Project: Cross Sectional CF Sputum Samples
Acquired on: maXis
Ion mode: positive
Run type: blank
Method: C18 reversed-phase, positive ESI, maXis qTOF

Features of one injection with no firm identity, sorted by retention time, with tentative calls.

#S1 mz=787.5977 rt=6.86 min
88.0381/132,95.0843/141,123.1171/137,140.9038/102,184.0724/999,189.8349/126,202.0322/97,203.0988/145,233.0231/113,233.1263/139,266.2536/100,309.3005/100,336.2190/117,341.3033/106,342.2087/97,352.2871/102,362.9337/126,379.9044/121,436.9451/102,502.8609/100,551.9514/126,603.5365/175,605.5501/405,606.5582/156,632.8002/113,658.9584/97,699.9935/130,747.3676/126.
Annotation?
No annotation.

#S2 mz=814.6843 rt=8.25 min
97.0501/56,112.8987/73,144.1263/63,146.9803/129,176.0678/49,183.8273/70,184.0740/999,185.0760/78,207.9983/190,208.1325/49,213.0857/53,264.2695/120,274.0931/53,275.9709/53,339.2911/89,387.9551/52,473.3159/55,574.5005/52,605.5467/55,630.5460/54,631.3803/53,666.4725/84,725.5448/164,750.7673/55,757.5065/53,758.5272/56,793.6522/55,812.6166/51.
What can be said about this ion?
Tentatively the lipid SM 42:2;O2 (C47H93N2O6P, [M+H]+). What was isolated is the M+1 isotope of that ion. Estimated probability 0.58.

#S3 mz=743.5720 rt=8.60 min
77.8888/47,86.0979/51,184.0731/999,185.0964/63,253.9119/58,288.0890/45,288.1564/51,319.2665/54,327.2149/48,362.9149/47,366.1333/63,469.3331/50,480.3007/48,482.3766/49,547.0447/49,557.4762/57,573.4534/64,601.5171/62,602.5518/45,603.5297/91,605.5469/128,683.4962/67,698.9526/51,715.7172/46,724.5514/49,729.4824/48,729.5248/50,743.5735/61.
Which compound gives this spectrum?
Formula candidates: C41H80N2O7P+ 0.17.

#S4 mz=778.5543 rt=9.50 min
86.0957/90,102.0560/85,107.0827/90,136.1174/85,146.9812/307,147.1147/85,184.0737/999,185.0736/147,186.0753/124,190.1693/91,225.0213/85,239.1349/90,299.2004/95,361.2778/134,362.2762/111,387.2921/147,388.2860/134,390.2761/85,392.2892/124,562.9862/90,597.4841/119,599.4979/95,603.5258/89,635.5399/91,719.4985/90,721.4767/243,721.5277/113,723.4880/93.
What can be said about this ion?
No confident match or formula.

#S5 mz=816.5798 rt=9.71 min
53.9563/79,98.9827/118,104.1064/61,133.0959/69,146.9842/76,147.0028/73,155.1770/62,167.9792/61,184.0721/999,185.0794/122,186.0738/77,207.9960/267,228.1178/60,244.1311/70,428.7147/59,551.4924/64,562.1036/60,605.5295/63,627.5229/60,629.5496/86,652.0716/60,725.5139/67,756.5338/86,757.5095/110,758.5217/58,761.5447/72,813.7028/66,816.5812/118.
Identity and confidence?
Neutral losses: C3H9N to 757.5095.

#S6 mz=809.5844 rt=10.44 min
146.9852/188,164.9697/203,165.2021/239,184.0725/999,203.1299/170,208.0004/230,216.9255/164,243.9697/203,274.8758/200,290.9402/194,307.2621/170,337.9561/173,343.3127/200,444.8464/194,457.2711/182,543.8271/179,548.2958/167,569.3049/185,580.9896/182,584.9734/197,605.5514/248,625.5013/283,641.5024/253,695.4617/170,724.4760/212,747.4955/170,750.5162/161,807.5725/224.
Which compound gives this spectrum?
Tentative composition C45H82N2O8P+. This scan alone may not settle the call.

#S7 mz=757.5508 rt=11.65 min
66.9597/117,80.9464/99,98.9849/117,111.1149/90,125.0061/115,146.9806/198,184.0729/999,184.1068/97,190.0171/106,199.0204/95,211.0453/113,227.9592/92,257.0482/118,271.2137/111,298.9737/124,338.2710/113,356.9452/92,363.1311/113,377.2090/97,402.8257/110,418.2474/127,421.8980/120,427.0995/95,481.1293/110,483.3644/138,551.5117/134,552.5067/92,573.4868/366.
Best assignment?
Peaks explained: 551.5117 C34H67N2O3+, 98.9849 H4O4P+. Tentative composition C41H78N2O8P+.
